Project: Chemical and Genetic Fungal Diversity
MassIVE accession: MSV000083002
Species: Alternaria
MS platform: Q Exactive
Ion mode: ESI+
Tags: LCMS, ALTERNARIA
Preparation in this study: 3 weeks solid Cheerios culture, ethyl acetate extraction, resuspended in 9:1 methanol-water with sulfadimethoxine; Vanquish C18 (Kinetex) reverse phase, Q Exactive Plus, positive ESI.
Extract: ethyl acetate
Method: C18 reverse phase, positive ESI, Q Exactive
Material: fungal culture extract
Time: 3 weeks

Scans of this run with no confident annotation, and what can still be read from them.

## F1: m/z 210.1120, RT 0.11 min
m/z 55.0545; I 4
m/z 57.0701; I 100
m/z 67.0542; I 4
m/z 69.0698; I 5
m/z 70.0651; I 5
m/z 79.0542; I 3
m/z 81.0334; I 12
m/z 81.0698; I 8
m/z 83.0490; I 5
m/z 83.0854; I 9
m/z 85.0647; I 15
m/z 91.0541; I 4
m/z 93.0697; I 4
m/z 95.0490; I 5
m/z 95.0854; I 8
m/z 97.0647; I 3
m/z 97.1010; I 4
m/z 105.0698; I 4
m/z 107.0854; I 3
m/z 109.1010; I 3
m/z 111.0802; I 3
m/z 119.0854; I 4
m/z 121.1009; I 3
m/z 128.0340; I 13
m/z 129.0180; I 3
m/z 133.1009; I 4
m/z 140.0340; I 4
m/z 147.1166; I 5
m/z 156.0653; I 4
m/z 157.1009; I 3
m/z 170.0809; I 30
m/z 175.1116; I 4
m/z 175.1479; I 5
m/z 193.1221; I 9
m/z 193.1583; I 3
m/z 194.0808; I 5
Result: Best ion formula, uncertain: C11H16NO3+.
Peak assignments: 194.0808 = C10H12NO3+ (CH4 lost) | 170.0809 = C8H12NO3+ (C3H4 lost) | 133.1009 = C10H13+ (CH3NO3 lost) | 128.0340 = C5H6NO3+ (C6H10 lost) | 119.0854 = C9H11+ (C2H5NO3 lost) | 97.1010 = C7H13+ | 95.0854 = C7H11+ | 95.0490 = C6H7O+ | 85.0647 = C5H9O+ | 83.0854 = C6H11+ | 83.0490 = C5H7O+ | 81.0698 = C6H9+ | 81.0334 = C5H5O+ | 70.0651 = C4H8N+ | 69.0698 = C5H9+ | 67.0542 = C5H7+ | 57.0701 = C4H9+

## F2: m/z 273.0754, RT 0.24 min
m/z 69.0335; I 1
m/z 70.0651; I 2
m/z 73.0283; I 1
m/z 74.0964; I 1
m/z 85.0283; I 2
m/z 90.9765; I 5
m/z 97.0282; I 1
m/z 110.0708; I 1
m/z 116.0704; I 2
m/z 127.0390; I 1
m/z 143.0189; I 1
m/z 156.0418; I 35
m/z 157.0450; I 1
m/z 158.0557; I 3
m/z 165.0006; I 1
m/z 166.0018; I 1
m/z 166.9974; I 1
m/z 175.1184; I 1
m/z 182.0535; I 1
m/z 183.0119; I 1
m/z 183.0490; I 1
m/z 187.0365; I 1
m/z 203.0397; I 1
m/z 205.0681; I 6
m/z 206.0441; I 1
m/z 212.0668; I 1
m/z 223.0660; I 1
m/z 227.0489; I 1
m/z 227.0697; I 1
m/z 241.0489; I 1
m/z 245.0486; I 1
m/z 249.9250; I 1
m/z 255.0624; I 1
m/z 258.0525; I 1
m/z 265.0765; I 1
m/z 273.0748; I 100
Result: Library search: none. No confident formula. Low-mass fragments fit 85.0283 C4H5O2+, 70.0651 C4H8N+.

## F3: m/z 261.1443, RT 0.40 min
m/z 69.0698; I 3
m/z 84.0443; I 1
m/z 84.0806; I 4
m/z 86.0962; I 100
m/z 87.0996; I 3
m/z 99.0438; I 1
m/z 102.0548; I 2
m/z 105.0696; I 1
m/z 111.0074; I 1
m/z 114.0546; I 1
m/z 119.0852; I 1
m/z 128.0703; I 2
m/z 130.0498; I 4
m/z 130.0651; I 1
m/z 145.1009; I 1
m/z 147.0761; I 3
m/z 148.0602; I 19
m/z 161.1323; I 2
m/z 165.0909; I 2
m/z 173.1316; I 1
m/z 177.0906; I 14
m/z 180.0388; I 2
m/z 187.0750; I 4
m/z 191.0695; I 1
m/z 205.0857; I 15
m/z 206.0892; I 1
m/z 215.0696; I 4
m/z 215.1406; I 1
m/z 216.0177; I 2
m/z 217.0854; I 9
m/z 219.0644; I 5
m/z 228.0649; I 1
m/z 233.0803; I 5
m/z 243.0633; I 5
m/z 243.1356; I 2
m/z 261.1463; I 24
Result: [M+H]+ of C11H20N2O5; a weak lead is Leu-Glu, CC(C)CC(N)C(=O)NC(CCC(=O)O)C(=O)O or something close to it.
Ranked candidates for C11H20N2O5 [M+H]+: Isoleucylglutamate, CCC(C)C(N)C(=O)NC(CCC(=O)O)C(=O)O (16%) | Leu-Glu, CC(C)CC(N)C(=O)NC(CCC(=O)O)C(=O)O (8%) | other (76%)
Peak assignments: 261.1463 = precursor | 148.0602 = C5H10NO4+ | 86.0962 = C5H12N+

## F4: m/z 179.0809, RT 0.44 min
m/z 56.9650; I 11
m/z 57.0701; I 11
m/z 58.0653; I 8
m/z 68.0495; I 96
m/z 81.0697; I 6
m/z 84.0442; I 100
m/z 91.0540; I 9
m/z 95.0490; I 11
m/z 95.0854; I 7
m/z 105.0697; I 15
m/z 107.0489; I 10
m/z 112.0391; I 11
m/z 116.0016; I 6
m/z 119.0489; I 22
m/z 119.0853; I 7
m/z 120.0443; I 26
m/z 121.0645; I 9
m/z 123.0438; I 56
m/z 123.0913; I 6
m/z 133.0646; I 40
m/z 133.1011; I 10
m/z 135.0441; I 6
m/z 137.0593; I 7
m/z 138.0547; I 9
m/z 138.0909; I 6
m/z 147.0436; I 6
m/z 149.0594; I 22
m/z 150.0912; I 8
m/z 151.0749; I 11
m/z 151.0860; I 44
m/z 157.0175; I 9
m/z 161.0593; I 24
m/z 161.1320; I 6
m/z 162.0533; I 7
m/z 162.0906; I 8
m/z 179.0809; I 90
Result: Best ion formula, uncertain: C9H11N2O2+.
Peak assignments: 179.0809 = precursor | 151.0860 = C8H11N2O+ (CO lost) | 138.0547 = C7H8NO2+ (C2H3N lost) | 137.0593 = C8H9O2+ (CH2N2 lost) | 135.0441 = C8H7O2+ (CH4N2 lost) | 123.0913 = C7H11N2+ (C2O2 lost) | 123.0438 = C7H7O2+ (C2H4N2 lost) | 121.0645 = C8H9O+ (CH2N2O lost) | 120.0443 = C7H6NO+ (C2H5NO lost) | 119.0489 = C8H7O+ (CH4N2O lost) | 112.0391 = C5H6NO2+ (C4H5N lost) | 107.0489 = C7H7O+ (C2H4N2O lost) | 105.0697 = C8H9+ (CH2N2O2 lost) | 95.0854 = C7H11+ (C2N2O2 lost) | 95.0490 = C6H7O+ (C3H4N2O lost) | 91.0540 = C7H7+ (C2H4N2O2 lost) | 84.0442 = C4H6NO+ (C5H5NO lost) | 81.0697 = C6H9+ (C3H2N2O2 lost) | 68.0495 = C4H6N+ | 58.0653 = C3H8N+

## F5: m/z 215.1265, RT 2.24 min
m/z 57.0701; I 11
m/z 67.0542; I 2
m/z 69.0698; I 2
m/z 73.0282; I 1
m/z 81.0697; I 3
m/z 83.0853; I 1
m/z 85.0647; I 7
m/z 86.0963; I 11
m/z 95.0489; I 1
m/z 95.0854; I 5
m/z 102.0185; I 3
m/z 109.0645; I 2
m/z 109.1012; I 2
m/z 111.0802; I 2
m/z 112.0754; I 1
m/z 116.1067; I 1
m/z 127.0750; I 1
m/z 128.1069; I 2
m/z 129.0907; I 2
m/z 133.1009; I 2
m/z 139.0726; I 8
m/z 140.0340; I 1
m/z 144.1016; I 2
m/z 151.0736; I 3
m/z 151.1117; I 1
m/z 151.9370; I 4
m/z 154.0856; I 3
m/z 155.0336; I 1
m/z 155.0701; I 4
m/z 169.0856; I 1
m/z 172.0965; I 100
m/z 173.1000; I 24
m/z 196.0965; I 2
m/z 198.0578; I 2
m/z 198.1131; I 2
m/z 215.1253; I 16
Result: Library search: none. No confident formula. Low-mass fragments fit 172.0965 C8H14NO3+, 95.0854 C7H11+, 86.0963 C5H12N+, 85.0647 C5H9O+, 57.0701 C4H9+.

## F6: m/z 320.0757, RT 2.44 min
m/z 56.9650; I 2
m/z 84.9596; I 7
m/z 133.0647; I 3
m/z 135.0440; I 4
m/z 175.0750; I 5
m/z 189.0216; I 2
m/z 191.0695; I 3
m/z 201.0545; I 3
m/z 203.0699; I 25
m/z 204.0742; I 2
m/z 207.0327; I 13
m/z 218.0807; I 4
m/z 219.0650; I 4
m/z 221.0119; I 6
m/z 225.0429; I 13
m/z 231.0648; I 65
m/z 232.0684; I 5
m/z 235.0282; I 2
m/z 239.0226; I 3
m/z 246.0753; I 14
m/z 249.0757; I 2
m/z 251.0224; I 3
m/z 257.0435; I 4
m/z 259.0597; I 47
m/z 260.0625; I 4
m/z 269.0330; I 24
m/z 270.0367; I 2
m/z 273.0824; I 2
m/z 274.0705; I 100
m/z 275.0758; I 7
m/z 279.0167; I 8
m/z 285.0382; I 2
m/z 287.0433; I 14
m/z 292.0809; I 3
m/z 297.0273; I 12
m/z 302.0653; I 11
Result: Likely formula C15H13NO7 ([M+H]+, ion C15H14NO7+).
Peak assignments: 302.0653 = C15H12NO6+ (H2O lost) | 274.0705 = C14H12NO5+ (CH2O2 lost) | 259.0597 = C14H11O5+ (CH3NO2 lost) | 257.0435 = C14H9O5+ (CH5NO2 lost) | 246.0753 = C13H12NO4+ (C2H2O3 lost) | 231.0648 = C13H11O4+ (C2H3NO3 lost) | 219.0650 = C12H11O4+ | 203.0699 = C12H11O3+ | 175.0750 = C11H11O2+

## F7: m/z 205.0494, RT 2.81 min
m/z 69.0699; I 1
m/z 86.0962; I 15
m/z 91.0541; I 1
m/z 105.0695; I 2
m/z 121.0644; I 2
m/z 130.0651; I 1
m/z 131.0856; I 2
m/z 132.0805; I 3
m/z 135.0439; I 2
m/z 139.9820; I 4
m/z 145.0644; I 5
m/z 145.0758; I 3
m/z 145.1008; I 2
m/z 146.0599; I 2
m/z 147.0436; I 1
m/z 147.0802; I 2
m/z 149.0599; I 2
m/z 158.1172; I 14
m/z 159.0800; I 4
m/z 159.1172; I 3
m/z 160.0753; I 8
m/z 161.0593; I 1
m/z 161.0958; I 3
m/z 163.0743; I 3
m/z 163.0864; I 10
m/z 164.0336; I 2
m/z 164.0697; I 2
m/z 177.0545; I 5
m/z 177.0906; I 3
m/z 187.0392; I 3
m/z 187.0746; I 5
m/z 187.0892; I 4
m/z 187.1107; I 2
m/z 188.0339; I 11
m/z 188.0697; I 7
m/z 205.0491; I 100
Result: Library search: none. No confident formula. Precursor loses H2O to 187.0392, CO to 177.0545. Low-mass fragments fit 91.0541 C7H7+.

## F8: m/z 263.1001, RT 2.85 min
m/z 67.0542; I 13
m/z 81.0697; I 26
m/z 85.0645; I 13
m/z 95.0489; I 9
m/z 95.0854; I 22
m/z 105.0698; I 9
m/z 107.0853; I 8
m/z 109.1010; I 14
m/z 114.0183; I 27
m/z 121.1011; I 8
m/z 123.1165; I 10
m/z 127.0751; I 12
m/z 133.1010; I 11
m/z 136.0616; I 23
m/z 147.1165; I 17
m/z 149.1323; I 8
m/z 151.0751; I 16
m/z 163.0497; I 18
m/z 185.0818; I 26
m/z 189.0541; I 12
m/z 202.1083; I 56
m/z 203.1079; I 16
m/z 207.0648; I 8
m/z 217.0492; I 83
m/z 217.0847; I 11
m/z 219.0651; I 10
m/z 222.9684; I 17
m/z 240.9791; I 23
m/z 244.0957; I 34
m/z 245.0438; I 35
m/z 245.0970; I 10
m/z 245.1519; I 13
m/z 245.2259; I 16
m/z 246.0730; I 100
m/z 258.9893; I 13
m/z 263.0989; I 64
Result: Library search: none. No confident formula. Precursor loses NH3 to 246.0730. Low-mass fragments fit 151.0751 C9H11O2+, 136.0616 C5H6N5+, 127.0751 C7H11O2+, 114.0183 C4H4NO3+, 109.1010 C8H13+, 107.0853 C8H11+, 105.0698 C8H9+, 95.0854 C7H11+, 95.0489 C6H7O+, 85.0645 C5H9O+, 81.0697 C6H9+, 67.0542 C5H7+. Possible markers: 136.0616 (protonated adenine).

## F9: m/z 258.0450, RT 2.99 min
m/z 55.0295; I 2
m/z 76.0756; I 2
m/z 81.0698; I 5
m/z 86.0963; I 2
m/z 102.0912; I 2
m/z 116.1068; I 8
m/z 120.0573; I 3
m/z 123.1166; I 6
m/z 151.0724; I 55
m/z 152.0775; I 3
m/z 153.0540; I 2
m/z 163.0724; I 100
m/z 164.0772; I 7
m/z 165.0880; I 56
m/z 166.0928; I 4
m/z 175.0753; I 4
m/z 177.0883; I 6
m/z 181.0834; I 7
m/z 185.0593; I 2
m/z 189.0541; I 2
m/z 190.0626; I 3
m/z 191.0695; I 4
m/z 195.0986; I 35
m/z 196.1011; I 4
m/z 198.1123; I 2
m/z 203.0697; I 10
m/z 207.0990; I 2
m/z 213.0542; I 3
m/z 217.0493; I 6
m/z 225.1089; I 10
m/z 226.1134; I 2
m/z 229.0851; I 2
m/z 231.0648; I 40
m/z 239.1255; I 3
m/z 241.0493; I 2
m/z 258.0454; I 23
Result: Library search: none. No confident formula.

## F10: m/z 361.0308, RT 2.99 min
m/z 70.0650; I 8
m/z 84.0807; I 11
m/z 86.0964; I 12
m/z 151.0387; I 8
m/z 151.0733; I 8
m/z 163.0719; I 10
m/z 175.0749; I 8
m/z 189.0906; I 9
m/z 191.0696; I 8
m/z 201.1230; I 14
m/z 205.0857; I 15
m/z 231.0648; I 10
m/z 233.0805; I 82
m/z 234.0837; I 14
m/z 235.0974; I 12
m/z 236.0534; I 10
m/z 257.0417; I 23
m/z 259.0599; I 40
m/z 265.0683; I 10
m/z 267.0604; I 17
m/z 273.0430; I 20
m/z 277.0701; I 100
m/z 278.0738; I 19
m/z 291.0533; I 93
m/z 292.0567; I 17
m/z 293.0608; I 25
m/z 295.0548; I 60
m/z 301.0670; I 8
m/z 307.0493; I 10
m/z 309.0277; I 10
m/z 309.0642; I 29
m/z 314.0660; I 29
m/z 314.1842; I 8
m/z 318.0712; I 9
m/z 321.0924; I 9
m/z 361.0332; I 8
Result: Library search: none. No confident formula. Low-mass fragments fit 86.0964 C5H12N+, 84.0807 C5H10N+, 70.0650 C4H8N+.

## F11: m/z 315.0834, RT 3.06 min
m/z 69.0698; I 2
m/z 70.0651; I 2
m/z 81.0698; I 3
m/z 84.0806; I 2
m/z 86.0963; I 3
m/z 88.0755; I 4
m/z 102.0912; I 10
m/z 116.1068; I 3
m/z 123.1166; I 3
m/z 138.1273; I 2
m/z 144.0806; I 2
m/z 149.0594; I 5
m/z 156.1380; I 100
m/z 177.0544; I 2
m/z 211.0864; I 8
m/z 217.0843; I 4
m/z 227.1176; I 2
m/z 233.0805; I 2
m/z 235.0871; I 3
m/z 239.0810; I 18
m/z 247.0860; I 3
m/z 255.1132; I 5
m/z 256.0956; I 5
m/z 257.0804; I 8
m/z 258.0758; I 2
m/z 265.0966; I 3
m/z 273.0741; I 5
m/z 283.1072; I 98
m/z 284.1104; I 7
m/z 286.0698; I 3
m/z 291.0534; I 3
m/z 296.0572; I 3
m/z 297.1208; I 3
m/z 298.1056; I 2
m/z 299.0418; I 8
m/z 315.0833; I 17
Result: The ion is C15H16NaO6+. This ion alone may not settle the call. Much of the strong signal is not assigned to this ion.

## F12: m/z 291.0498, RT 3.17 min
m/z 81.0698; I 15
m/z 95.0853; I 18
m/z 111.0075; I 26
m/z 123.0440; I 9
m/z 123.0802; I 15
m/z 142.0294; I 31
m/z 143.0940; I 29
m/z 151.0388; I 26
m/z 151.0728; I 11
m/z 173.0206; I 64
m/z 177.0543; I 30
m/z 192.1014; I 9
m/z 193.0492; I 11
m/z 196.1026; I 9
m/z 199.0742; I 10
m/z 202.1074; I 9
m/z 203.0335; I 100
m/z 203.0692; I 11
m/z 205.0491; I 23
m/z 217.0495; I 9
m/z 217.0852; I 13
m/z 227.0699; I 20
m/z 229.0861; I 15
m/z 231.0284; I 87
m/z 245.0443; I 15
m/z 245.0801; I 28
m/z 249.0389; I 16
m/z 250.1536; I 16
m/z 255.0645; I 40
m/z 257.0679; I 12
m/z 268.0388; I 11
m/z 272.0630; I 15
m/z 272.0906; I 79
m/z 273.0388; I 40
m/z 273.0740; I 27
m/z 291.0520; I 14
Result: Likely formula C14H10O7 ([M+H]+, ion C14H11O7+).

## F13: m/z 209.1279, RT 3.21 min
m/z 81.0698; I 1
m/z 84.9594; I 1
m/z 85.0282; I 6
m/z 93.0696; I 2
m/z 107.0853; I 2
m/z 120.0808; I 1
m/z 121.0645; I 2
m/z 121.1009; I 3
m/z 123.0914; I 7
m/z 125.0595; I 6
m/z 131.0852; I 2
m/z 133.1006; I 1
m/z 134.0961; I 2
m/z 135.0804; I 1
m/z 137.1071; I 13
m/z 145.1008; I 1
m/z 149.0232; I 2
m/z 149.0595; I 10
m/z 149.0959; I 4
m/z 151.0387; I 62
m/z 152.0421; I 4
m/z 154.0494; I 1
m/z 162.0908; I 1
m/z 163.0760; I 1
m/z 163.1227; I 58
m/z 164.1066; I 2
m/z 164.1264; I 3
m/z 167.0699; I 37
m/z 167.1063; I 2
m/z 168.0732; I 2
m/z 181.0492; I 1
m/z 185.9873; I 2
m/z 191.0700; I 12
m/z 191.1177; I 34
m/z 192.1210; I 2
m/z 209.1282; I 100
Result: The ion is C11H17N2O2+.
Peak assignments: 209.1282 = precursor | 191.1177 = C11H15N2O+ (H2O lost) | 163.1227 = C10H15N2+ (CH2O2 lost) | 149.0959 = C10H13O+ (CH4N2O lost) | 149.0595 = C9H9O2+ (C2H8N2 lost) | 137.1071 = C8H13N2+ (C3H4O2 lost) | 125.0595 = C7H9O2+ (C4H8N2 lost) | 123.0914 = C7H11N2+ (C4H6O2 lost) | 121.1009 = C9H13+ (C2H4N2O2 lost) | 85.0282 = C4H5O2+

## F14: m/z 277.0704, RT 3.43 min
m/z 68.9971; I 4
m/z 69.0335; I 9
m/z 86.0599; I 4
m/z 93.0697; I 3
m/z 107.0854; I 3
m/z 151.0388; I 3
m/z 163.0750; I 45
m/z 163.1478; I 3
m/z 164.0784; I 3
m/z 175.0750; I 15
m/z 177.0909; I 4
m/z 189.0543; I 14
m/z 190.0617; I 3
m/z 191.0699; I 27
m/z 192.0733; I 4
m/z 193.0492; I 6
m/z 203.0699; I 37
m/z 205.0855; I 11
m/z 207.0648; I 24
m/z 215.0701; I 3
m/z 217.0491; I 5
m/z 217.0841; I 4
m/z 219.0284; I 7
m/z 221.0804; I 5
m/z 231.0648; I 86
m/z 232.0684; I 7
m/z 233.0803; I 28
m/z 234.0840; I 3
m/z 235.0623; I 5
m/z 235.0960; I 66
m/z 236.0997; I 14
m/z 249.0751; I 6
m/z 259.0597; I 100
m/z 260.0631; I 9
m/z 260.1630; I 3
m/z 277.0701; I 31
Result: Likely formula C14H12O6 ([M+H]+, ion C14H13O6+).
Peak assignments: 277.0701 = precursor | 259.0597 = C14H11O5+ (H2O lost) | 249.0751 = C13H13O5+ (CO lost) | 233.0803 = C13H13O4+ (CO2 lost) | 231.0648 = C13H11O4+ (CH2O2 lost) | 221.0804 = C12H13O4+ (C2O2 lost) | 219.0284 = C11H7O5+ (C3H6O lost) | 217.0491 = C12H9O4+ (C2H4O2 lost) | 207.0648 = C11H11O4+ (C3H2O2 lost) | 205.0855 = C12H13O3+ (C2O3 lost) | 203.0699 = C12H11O3+ (C2H2O3 lost) | 193.0492 = C10H9O4+ (C4H4O2 lost) | 191.0699 = C11H11O3+ (C3H2O3 lost) | 189.0543 = C11H9O3+ (C3H4O3 lost) | 177.0909 = C11H13O2+ (C3O4 lost) | 175.0750 = C11H11O2+ | 163.0750 = C10H11O2+ | 69.0335 = C4H5O+ | 68.9971 = C3HO2+

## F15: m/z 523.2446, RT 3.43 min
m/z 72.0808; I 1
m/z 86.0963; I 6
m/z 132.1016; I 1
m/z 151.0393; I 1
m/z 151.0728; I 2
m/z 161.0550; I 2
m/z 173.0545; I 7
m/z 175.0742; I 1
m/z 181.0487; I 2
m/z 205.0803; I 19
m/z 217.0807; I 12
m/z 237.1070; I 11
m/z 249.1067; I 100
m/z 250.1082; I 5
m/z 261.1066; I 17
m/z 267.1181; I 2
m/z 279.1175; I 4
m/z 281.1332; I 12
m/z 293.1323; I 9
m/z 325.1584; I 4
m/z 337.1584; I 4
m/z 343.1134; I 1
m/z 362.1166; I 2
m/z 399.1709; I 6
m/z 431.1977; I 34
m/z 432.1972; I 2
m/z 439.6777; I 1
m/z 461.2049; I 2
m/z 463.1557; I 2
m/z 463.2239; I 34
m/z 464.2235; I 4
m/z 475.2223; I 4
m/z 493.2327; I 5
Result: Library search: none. No confident formula. Precursor loses C2H4O2 to 463.2239. Low-mass fragments fit 86.0963 C5H12N+.

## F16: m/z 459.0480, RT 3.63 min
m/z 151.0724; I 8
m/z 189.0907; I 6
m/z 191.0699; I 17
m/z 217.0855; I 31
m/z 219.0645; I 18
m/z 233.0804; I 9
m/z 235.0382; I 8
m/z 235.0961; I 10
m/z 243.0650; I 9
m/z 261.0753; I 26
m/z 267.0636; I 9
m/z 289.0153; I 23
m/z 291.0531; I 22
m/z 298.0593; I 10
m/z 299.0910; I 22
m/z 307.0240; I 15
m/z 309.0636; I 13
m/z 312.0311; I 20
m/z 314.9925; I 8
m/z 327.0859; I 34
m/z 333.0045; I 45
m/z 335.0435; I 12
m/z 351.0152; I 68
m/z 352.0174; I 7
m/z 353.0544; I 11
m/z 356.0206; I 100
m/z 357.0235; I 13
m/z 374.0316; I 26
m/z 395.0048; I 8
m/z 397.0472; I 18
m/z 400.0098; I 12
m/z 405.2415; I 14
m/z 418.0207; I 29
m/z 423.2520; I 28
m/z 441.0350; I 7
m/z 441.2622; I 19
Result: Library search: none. Ranked ion formulas (unconfirmed): C20H15N2O9S+ (87% of fragment height).
